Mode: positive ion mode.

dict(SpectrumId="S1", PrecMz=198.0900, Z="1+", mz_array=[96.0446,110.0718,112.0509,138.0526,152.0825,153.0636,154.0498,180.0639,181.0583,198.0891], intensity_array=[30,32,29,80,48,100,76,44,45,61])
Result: Main product ions: 154.0498 C7H8NO3+, 152.0825 C7H10N3O+, 110.0718 C5H8N3+. Ion C8H12N3O3+, likely [M+H]+ of C8H11N3O3; structure open. tR 19 s.

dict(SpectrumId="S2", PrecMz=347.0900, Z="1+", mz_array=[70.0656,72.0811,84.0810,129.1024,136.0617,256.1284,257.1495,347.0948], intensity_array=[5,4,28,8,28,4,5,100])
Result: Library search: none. No formula scored well. Fragments with one fitting formula: 136.0617 C5H6N5+, 129.1024 C6H13N2O+, 84.0810 C5H10N+, 72.0811 C4H10N+, 70.0656 C4H8N+. Commonly read as 136.0617 (protonated adenine), 84.0810 (lysine or pipecolate immonium), 70.0656 (proline immonium), though other structures fit. tR 20 s.

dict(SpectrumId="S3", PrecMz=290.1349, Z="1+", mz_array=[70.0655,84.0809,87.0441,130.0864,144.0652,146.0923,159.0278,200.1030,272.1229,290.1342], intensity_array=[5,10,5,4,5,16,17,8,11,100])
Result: Best ion formula, uncertain: C11H20N3O6+. A better scan would help confirm this. Estimated probability 0.90. tR 20 s.

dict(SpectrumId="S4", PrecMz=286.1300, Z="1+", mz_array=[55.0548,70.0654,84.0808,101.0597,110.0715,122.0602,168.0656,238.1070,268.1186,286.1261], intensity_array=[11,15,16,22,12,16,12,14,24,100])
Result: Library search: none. Formula candidates: C14H16N5O2+ (60% of fragment height). Precursor loses H2O to 268.1186. Fragments with one fitting formula: 168.0656 C8H10NO3+, 122.0602 C7H8NO+, 110.0715 C5H8N3+, 101.0597 C5H9O2+, 84.0808 C5H10N+, 70.0654 C4H8N+. Commonly read as 110.0715 (histidine immonium), 84.0808 (lysine or pipecolate immonium), 70.0654 (proline immonium), though other structures fit. tR 21 s.

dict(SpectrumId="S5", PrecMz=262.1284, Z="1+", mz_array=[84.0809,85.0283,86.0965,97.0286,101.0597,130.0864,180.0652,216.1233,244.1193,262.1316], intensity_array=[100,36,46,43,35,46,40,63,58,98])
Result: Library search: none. No formula scored well. Precursor loses CH2O2 to 216.1233, C5H8O4 to 130.0864, C6H8O6 to 86.0965. Fragments with one fitting formula: 130.0864 C6H12NO2+, 101.0597 C5H9O2+, 97.0286 C5H5O2+, 86.0965 C5H12N+, 85.0283 C4H5O2+, 84.0809 C5H10N+. Commonly read as 86.0965 (leucine or isoleucine immonium), 84.0809 (lysine or pipecolate immonium), though other structures fit. tR 21 s.

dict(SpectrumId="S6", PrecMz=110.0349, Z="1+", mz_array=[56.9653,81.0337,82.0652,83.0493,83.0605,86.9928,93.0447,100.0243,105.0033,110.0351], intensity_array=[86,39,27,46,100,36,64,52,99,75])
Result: Best ion formula, uncertain: C4H4N3O+. This spectrum alone may not be enough to confirm it. Much of the strong signal is not assigned to this ion. tR 22 s.

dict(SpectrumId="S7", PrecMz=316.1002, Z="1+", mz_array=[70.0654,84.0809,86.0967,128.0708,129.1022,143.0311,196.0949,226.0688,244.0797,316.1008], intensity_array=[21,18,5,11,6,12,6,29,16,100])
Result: Likely N-Acetylmuramic Acid, CC(=O)NC1C(O)OC(CO)C(O)C1OC(C)C(=O)O (C11H19NO8, [M+Na]+). Estimated probability 0.75. tR 22 s.
Structure candidates for C11H19NO8 [M+Na]+, most likely first: N-Acetylmuramic Acid, CC(=O)NC1C(O)OC(CO)C(O)C1OC(C)C(=O)O (86%); something else (14%)

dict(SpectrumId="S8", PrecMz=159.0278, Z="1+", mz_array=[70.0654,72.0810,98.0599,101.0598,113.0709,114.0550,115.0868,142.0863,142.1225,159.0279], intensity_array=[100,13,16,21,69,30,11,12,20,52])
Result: Best ion formula, uncertain: C5H4N4NaO+. May be an in-source fragment. Much of the strong signal is not assigned to this ion. tR 23 s.

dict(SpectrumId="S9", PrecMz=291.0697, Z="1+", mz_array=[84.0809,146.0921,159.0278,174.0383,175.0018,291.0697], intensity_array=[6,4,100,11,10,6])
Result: Likely Inosine, O=c1nc[nH]c2c1ncn2C1OC(CO)C(O)C1O (C10H12N4O5, [M+Na]+). Likely class: Purine nucleosides. Estimated probability 0.81. tR 24 s.
Structure candidates for C10H12N4O5 [M+Na]+, most likely first: Inosine, O=c1nc[nH]c2c1ncn2C1OC(CO)C(O)C1O (81%); something else (19%)

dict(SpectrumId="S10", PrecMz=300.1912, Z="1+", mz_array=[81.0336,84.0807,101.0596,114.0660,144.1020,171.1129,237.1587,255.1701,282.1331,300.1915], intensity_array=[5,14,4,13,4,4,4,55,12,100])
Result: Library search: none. No formula scored well. Precursor loses CH3NO to 255.1701. Fragments with one fitting formula: 171.1129 C8H15N2O2+, 144.1020 C7H14NO2+, 114.0660 C4H8N3O+, 101.0596 C5H9O2+, 84.0807 C5H10N+, 81.0336 C5H5O+. Commonly read as 84.0807 (lysine or pipecolate immonium), though other structures fit. tR 24 s.

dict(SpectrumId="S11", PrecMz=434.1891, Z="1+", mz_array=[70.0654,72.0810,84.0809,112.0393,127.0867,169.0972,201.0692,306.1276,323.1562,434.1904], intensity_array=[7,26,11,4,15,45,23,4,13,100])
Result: Best ion formula, uncertain: C17H32N5O4S2+. Estimated probability 0.64. tR 25 s.

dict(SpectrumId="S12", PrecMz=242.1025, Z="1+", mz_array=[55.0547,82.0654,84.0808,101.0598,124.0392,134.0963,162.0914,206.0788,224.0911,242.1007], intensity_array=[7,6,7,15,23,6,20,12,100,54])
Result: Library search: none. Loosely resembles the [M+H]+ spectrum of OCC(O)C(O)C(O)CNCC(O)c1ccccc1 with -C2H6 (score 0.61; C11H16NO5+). Formula candidates: C11H16NO5+ (67% of fragment height). The first would be C11H15NO5 as [M+H]+. Precursor loses H2O to 224.0911. Fragments with one fitting formula: 134.0963 C9H12N+, 124.0392 C6H6NO2+, 101.0598 C5H9O2+, 84.0808 C5H10N+, 82.0654 C5H8N+, 55.0547 C4H7+. tR 25 s.

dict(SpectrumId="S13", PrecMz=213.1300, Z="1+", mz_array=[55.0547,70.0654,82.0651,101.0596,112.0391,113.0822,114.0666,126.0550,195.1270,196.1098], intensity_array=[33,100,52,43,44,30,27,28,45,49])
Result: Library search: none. No formula scored well. Fragments with one fitting formula: 55.0547 C4H7+. tR 25 s.

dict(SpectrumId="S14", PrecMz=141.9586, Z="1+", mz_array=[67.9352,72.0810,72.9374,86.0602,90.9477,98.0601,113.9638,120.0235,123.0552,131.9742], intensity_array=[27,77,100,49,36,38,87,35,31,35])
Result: Probably not a sample metabolite as such: iron adduct ion, FeC3H4NO2+. A better scan would help confirm this. Estimated probability 0.94. tR 25 s.

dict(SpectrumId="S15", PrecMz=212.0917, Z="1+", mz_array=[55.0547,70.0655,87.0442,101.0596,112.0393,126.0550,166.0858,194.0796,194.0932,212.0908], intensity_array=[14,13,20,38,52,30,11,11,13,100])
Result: Ion C10H14NO4+, likely [M+H]+ of C10H13NO4; structure open. Estimated probability 0.85. tR 25 s.

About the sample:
Sample origin: Rattus
Instrument: Q Exactive
Preparation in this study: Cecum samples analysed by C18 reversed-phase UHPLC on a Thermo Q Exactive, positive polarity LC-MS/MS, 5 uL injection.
Material: cecum
Method: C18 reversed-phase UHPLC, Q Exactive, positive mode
Project: SEED - Rat Cecum
MassIVE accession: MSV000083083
